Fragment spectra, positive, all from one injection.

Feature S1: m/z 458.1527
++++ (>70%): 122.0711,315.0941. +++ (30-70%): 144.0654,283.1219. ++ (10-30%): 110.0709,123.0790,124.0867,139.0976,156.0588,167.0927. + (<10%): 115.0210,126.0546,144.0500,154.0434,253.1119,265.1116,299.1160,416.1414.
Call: Tentative composition C18H28N5O5S2+. (p = 0.54). Elutes at 3.1 min.
Peak formulas, by exact mass: m/z 110.0709 C5H8N3+; m/z 115.0210 C5H7OS+; m/z 122.0711 C6H8N3+; m/z 123.0790 C6H9N3+•; m/z 124.0867 C6H10N3+; m/z 126.0546 C6H8NO2+; m/z 139.0976 C6H11N4+; m/z 144.0654 C6H10NO3+; m/z 154.0434 C6H8N3S+; m/z 156.0588 C6H10N3S+; m/z 167.0927 C7H11N4O+; m/z 253.1119 C11H17N4OS+; m/z 265.1116 C12H17N4OS+; m/z 283.1219 C12H19N4O2S+; m/z 299.1160 C12H19N4O3S+; m/z 315.0941 C12H19N4O2S2+; m/z 416.1414 C16H26N5O4S2+ (loss of C2H2O)

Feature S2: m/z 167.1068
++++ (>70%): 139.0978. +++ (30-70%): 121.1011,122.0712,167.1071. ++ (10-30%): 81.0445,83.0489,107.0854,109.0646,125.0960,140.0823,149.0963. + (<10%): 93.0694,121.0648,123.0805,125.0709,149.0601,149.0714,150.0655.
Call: Ion C10H15O2+, likely [M+H]+ of C10H14O2; structure open. Elutes at 3.3 min.

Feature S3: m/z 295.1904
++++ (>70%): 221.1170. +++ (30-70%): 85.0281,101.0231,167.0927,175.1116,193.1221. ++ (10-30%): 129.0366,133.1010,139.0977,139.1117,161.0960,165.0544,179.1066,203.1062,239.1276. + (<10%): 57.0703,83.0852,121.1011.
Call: Ion C17H27O4+, likely [M+H]+ of C17H26O4; structure open. (p = 0.82). Elutes at 3.4 min.
Peak formulas, by exact mass: m/z 57.0703 C4H9+; m/z 83.0852 C6H11+; m/z 85.0281 C4H5O2+; m/z 101.0231 C4H5O3+; m/z 121.1011 C9H13+; m/z 133.1010 C10H13+; m/z 139.1117 C9H15O+; m/z 161.0960 C11H13O+; m/z 165.0544 C9H9O3+; m/z 175.1116 C12H15O+; m/z 179.1066 C11H15O2+; m/z 193.1221 C12H17O2+; m/z 221.1170 C13H17O3+ (loss of C4H10O); m/z 239.1276 C13H19O4+ (loss of C4H8)

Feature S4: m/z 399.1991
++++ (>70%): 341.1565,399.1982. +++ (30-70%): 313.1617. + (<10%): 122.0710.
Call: Tentative composition C18H32NaO8+. (p = 0.57). Elutes at 3.4 min.
Peak formulas, by exact mass: m/z 313.1617 C14H26NaO6+ (loss of C4H6O2); m/z 341.1565 C15H26NaO7+ (loss of C3H6O); m/z 399.1982 C18H32NaO8+ precursor

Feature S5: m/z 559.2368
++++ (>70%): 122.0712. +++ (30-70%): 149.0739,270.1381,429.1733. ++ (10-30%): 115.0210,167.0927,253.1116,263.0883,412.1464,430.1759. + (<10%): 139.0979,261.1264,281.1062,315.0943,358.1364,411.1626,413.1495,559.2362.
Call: Ion C23H39N6O6S2+, likely [M+H]+ of C23H38N6O6S2; structure open. (p = 0.83). Elutes at 3.8 min.
Structure candidates for C23H38N6O6S2 [M+H]+, most likely first: CC(=C(CCO)SSCCNC(=O)CCNC(=O)C(O)C(C)(C)CO)N(C=O)Cc1cnc(C)nc1N (in silico), p=0.10; other, p=0.90
Peak formulas, by exact mass: m/z 115.0210 C5H7OS+; m/z 122.0712 C6H8N3+; m/z 139.0979 C6H11N4+; m/z 149.0739 C5H13N2OS+; m/z 167.0927 C7H11N4O+; m/z 253.1116 C11H17N4OS+; m/z 270.1381 C11H20N5OS+; m/z 315.0943 C12H19N4O2S2+; m/z 358.1364 C14H24N5O2S2+; m/z 412.1464 C17H26N5O3S2+; m/z 429.1733 C17H29N6O3S2+; m/z 559.2362 C23H39N6O6S2+ precursor

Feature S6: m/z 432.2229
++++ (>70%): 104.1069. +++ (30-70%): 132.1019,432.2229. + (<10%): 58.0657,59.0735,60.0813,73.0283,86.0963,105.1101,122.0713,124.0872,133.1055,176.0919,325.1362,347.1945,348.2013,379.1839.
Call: Low-mass fragments fit 132.1019 C6H14NO2+, 104.1069 C5H14NO+. Commonly read as 104.1069 (choline), though other structures fit. Ranked ion formulas (unconfirmed): C20H34NO9+ (score 0.73, explains 73%). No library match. Elutes at 3.8 min.

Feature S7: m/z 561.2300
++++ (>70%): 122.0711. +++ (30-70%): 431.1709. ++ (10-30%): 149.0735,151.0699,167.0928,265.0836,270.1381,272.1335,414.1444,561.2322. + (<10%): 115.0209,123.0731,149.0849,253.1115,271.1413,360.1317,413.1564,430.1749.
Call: Low-mass fragments fit 167.0928 C7H11N4O+, 122.0711 C6H8N3+. Formula: undetermined. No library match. Elutes at 3.9 min.

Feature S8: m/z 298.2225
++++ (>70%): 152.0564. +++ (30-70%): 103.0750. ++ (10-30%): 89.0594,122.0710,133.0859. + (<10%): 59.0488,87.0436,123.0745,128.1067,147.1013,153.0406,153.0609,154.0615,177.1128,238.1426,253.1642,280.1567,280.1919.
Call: The ion is C13H32NO6+. A better scan would help confirm this. Elutes at 4.3 min.

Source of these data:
Organism or sample type: Ostreopsis
Mass spectrometer: LTQ Orbitrap Elite
Material: culture supernatant
Extract: PPL solid phase extraction at pH 8
Data set: Non-targted LC-MS/MS of Ostreopsis exometabolome from culture PPL extracts and PLTX standard
